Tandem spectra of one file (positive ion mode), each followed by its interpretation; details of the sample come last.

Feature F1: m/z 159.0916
103.0517 (Intensität 8)
115.0544 (Intensität 29) C9H7+
117.0569 (Intensität 100) C8H7N+•
118.0606 (Intensität 13)
122.0344 (Intensität 5)
128.0488 (Intensität 7) C9H6N+
130.0662 (Intensität 80)
130.9556 (Intensität 5)
131.0717 (Intensität 8)
132.0821 (Intensität 16)
133.0877 (Intensität 5)
140.0502 (Intensität 14)
142.0436 (Intensität 7)
142.0654 (Intensität 17) C10H8N+
142.0986 (Intensität 7)
142.1206 (Intensität 5)
156.0744 (Intensität 6)
157.0755 (Intensität 5)
Interpretation: Likely formula C10H10N2 ([M+H]+, ion C10H11N2+). Likely class: Indoles and derivatives. A better scan would help confirm this. tR 0.9 min.
Chance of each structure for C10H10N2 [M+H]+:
  1,2,3,4-tetrahydropyrrolo[2,3-b]indole, c1ccc2c3c([nH]c2c1)NCC3, p=0.35
  3-(aziridin-2-yl)-1H-indole, c1ccc2c(C3CN3)c[nH]c2c1, p=0.13
  2-(1H-indol-3-yl)ethanimine, N=CCc1c[nH]c2ccccc12, p=0.07
  other, p=0.45

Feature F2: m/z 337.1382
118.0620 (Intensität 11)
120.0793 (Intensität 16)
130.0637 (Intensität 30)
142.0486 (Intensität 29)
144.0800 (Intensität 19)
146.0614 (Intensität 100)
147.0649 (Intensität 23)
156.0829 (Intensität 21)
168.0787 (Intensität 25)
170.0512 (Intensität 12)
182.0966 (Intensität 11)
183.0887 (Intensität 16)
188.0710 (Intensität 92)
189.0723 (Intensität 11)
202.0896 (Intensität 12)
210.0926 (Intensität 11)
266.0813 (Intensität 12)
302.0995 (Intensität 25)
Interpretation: Composition C16H21N2O6+; not identified further. A better scan would help confirm this. tR 0.9 min.

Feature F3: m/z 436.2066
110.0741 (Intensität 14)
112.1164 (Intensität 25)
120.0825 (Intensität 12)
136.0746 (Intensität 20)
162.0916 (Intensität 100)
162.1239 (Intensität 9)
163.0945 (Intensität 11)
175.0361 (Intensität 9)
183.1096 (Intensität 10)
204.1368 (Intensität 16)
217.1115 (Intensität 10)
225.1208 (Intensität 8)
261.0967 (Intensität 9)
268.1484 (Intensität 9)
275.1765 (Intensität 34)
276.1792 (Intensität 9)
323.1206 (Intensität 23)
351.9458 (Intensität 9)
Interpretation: Best ion formula, uncertain: C21H30N3O7+. tR 2.5 min.

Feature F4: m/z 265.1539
103.0551 (Intensität 41) C8H7+
104.0578 (Intensität 12)
109.0742 (Intensität 5)
120.0808 (Intensität 100) C8H10N+
120.1136 (Intensität 4)
120.1421 (Intensität 6)
121.0850 (Intensität 19)
124.1141 (Intensität 6)
131.0871 (Intensität 5)
144.0825 (Intensität 5)
148.0759 (Intensität 4) C9H10NO+
149.0566 (Intensität 6)
151.0988 (Intensität 5)
155.0680 (Intensität 5)
166.9881 (Intensität 4)
170.0668 (Intensität 5)
218.1003 (Intensität 4)
256.8885 (Intensität 5)
Interpretation: Likely formula C14H20N2O3 ([M+H]+, ion C14H21N2O3+). A better scan would help confirm this. tR 1.3 min.

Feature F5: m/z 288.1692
100.9944 (Intensität 8)
121.0684 (Intensität 8)
125.0583 (Intensität 7)
128.0505 (Intensität 10)
130.0873 (Intensität 9)
156.0801 (Intensität 91) C11H10N+
157.0886 (Intensität 13) C11H11N+•
162.0931 (Intensität 7)
167.0705 (Intensität 9)
168.0791 (Intensität 40)
169.0742 (Intensität 12)
174.9012 (Intensität 7)
183.0920 (Intensität 100) C12H11N2+
184.0741 (Intensität 16)
185.1100 (Intensität 13)
227.1234 (Intensität 6)
229.0918 (Intensität 22)
230.1021 (Intensität 7)
Interpretation: Likely formula C16H21N3O2 ([M+H]+, ion C16H22N3O2+). A better scan would help confirm this. tR 2.0 min.

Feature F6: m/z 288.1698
129.0708 (Intensität 14) C10H9+
130.0680 (Intensität 8)
144.0805 (Intensität 17) C10H10N+
145.0941 (Intensität 5)
146.0583 (Intensität 6)
147.0592 (Intensität 6)
153.1415 (Intensität 8)
156.0827 (Intensität 100)
157.0854 (Intensität 7)
168.0803 (Intensität 35) C12H10N+
169.0746 (Intensität 27)
181.0735 (Intensität 6)
181.0865 (Intensität 7)
183.0921 (Intensität 91) C12H11N2+
184.0942 (Intensität 8)
185.1073 (Intensität 9) C12H13N2+
224.1516 (Intensität 6)
229.0970 (Intensität 39) C13H13N2O2+
Interpretation: Likely formula C16H21N3O2 ([M+H]+, ion C16H22N3O2+). A better scan would help confirm this. tR 2.6 min.

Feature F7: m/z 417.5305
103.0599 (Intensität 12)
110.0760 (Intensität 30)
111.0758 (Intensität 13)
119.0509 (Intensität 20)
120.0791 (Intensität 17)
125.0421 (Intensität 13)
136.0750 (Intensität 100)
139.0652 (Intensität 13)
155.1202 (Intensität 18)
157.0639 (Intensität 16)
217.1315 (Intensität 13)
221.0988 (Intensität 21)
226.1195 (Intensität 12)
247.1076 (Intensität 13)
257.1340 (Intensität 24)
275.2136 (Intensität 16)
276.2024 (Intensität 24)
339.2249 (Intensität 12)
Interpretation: Unassigned. tR 2.7 min.

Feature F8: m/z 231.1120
103.0569 (Intensität 4)
115.0531 (Intensität 7)
118.0634 (Intensität 10)
130.0647 (Intensität 23) C9H8N+ indolylmethyl (quinolinium)
143.0728 (Intensität 60) C10H9N+•
144.0770 (Intensität 21)
146.0636 (Intensität 5)
154.0665 (Intensität 19)
156.0819 (Intensität 20)
157.0868 (Intensität 17)
158.0968 (Intensität 100) C11H12N+
159.0994 (Intensität 15)
167.0748 (Intensität 12)
168.0813 (Intensität 28) C12H10N+
170.0824 (Intensität 5)
184.9998 (Intensität 3)
185.1118 (Intensität 3)
214.0887 (Intensität 4)
Interpretation: [M+H]+ of C13H14N2O2, probably Tetrahydroharman-3-carboxylic acid, CC1NC(C(=O)O)Cc2c1[nH]c1ccccc21. Likely class: Harmala alkaloids. A better scan would help confirm this. tR 1.7 min.
Chance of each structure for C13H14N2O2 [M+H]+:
  Tetrahydroharman-3-carboxylic acid, CC1NC(C(=O)O)Cc2c1[nH]c1ccccc21, p=0.80
  other, p=0.20

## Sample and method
Organism or sample type: Mus musculus
MS platform: impact
Sample metadata: extract: methanol-water (1:1); method: C18 RP-UHPLC, Bruker Maxis Impact, positive ESI; material: caecum tissue; health: healthy
Title: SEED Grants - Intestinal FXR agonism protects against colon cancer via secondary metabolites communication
